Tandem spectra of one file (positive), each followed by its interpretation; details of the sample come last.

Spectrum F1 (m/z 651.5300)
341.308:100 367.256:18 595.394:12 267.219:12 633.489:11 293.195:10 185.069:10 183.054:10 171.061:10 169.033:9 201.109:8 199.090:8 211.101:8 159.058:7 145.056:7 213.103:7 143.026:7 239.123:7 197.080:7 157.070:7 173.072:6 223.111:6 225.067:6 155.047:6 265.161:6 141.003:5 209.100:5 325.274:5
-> Ion formula probably C43H71O4+. A better scan would help confirm this. Eluted at 27.1 min.

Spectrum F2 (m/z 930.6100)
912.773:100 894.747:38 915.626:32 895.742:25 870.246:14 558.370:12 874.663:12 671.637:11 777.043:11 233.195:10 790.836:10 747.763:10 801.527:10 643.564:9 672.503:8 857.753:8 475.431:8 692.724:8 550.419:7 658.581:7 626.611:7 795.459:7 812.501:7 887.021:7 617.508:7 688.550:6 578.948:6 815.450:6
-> Ion formula probably C49H89NO13P+. A better scan would help confirm this. Much of the strong signal is not assigned to this ion. Eluted at 27.1 min.

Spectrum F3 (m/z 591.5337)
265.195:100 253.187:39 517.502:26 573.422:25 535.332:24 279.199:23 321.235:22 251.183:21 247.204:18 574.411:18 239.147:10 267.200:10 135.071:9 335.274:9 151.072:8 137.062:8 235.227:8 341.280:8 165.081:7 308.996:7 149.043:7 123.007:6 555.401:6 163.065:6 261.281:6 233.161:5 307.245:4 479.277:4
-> Ion formula C38H71O4+; adduct and structure open. A better scan would help confirm this. Eluted at 27.2 min.

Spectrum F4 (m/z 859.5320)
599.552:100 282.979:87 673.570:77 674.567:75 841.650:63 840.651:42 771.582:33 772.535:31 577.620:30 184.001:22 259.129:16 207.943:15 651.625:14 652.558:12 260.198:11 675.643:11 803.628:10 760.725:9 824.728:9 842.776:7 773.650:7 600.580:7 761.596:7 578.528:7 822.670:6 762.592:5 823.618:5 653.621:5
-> Ion formula probably C45H80O13P+. A better scan would help confirm this. Eluted at 27.2 min.

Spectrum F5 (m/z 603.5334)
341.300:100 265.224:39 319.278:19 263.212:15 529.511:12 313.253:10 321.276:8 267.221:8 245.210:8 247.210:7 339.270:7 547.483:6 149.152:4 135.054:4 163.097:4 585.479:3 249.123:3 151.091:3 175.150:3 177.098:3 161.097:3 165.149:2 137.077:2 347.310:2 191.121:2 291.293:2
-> Peaks explained: 313.253 C22H33O+, 245.210 C14H29O3+. Ion formula probably C39H71O4+. Much of the strong signal is not assigned to this ion. Eluted at 27.2 min.

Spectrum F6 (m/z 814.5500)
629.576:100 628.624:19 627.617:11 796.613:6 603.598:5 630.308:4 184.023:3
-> Tentatively the lipid PS 36:0 (C42H82NO10P, [M+Na]+). Another ion of the same compound would help confirm this. (p = 0.52). Eluted at 27.2 min.

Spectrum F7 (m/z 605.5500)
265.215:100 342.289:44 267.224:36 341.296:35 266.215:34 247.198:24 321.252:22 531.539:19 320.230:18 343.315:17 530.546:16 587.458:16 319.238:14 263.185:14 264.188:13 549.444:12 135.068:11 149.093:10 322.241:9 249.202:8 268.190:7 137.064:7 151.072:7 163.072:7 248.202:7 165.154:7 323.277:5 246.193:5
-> Ion formula C39H73O4+; adduct and structure open. A better scan would help confirm this. Eluted at 27.3 min.

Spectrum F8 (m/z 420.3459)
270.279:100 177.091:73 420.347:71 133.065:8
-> Fragments: 270.279 C17H36NO+, 177.091 C11H13O2+. Ion formula probably C26H46NO3+. (p = 0.79). Eluted at 27.3 min.

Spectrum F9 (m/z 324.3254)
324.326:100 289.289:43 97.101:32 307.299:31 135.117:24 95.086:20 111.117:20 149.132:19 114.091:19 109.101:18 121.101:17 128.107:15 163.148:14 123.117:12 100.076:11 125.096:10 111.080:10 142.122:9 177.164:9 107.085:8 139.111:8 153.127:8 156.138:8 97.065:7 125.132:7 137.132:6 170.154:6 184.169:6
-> Assigned ions: 289.289 C21H37+, 97.101 C7H13+. C21H42NO+; most likely C21H41NO as [M+H]+. No structure assigned. Likely class: Fatty Acyls. (p = 0.94). Eluted at 27.4 min.

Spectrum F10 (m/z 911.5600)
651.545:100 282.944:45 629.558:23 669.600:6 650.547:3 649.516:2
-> Likely the lipid PI 38:3 (C47H85O13P, [M+Na]+). A better scan would help confirm this. (p = 0.72). Eluted at 27.4 min.

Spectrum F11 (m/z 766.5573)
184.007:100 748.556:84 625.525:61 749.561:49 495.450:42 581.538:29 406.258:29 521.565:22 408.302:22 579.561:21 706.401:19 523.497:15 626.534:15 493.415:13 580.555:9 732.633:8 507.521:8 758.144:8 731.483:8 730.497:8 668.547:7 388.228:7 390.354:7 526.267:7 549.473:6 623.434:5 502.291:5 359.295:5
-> Ion formula probably C40H81NO10P+. A better scan would help confirm this. (p = 0.72). Eluted at 27.5 min.

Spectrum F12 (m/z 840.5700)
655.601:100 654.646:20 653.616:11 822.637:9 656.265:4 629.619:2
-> Ion formula C46H83NO10P+; adduct and structure open. A better scan would help confirm this. (p = 0.91). Eluted at 27.5 min.

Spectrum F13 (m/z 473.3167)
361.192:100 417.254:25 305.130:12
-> Peaks explained: 417.254 C25H38O3P+, 361.192 C21H30O3P+, 305.130 C17H22O3P+. Ion formula probably C29H46O3P+. Likely class: Benzene and substituted derivatives. (p = 0.72). Eluted at 27.6 min.
Chance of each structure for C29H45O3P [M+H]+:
CC(C)(C)c1ccc(OP(C)(=O)Oc2ccc(C(C)(C)C)cc2C(C)(C)C)c(C(C)(C)C)c1 30%
bis(2,4-ditert-butylphenyl) methyl phosphite, COP(Oc1ccc(C(C)(C)C)cc1C(C)(C)C)Oc1ccc(C(C)(C)C)cc1C(C)(C)C 11%
Cc1cc(C(C)(C)C)c(OP(O)Oc2ccc(C(C)(C)C)cc2C(C)(C)C)c(C(C)(C)C)c1 4%
Cc1cc(C(C)(C)C)cc(C(C)(C)C)c1OP(O)Oc1ccc(C(C)(C)C)cc1C(C)(C)C 3%
not listed 52%

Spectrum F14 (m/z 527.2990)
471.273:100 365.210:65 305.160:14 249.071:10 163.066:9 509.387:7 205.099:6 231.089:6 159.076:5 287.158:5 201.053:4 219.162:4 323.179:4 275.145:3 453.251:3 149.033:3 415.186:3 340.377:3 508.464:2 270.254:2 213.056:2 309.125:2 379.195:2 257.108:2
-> C31H43O7+; most likely C31H42O7 as [M+H]+. No structure assigned. A better scan would help confirm this. (p = 0.80). Eluted at 27.6 min.
Chance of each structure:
CC(C)(C)c1cc(CCC(=O)OCC2(COC(=O)CCc3ccc(O)c(C(C)(C)C)c3)COC2)ccc1O as [M+H]+ (in silico) 14%
CC(C)(C)c1cc(CCC(=O)OCC(CO)(CO)COC(=O)CCc2ccc(O)c(C(C)(C)C)c2)ccc1O as [M+H-H2O]+ 8%
not listed 78%

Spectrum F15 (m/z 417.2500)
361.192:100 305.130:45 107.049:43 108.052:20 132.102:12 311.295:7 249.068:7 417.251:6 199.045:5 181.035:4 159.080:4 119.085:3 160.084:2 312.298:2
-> By mass alone: 132.102 C6H14NO2+, 107.049 C7H7O+. Eluted at 27.7 min.

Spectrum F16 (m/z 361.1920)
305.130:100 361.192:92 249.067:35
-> Main product ions: 305.130 C17H22O3P+, 249.067 C13H14O3P+. Ion formula probably C21H30O3P+. (p = 0.63). Eluted at 27.7 min.
Chance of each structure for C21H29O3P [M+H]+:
CC(C)(C)c1ccc(OP(C)(=O)Oc2ccc(C(C)(C)C)cc2)cc1 19%
CC(C)(C)c1ccccc1OP(C)(=O)Oc1ccccc1C(C)(C)C (in silico) 3%
not listed 78%

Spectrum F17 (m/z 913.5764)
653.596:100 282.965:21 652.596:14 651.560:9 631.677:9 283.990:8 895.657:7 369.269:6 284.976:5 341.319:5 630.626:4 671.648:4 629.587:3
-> C47H87NaO13P+; most likely C47H87O13P as [M+Na]+. No structure assigned. A better scan would help confirm this. (p = 0.76). Eluted at 27.7 min.

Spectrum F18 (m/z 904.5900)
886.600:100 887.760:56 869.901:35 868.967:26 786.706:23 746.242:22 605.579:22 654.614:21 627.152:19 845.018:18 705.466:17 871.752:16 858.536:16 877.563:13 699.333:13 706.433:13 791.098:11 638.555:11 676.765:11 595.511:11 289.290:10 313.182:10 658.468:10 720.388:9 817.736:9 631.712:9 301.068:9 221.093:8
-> Fragments: 705.466 C37H70O10P+, 595.511 C40H67O3+. Ion formula probably C47H87NO13P+. Much of the strong signal is not assigned to this ion. Eluted at 27.8 min.

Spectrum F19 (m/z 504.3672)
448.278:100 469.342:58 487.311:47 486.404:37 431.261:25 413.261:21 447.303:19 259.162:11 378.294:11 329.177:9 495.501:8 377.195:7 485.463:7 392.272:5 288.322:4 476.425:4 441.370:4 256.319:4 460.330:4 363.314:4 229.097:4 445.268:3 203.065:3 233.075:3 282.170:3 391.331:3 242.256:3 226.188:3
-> Ion formula probably C30H50NO5+. A better scan would help confirm this. Much of the strong signal is not assigned to this ion. Eluted at 28.0 min.

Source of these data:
Species: Homo sapiens
Mass spectrometer: LTQ Orbitrap Velos
Study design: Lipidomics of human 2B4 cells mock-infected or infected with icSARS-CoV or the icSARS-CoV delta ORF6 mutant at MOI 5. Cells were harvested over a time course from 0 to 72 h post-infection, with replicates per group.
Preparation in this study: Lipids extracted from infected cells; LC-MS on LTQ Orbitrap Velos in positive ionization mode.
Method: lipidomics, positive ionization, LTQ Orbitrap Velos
Material: cells
Time: 36 h post-infection
Dose: MOI 5
Treatment: icSARS-CoV infection
Strain: 2B4
Data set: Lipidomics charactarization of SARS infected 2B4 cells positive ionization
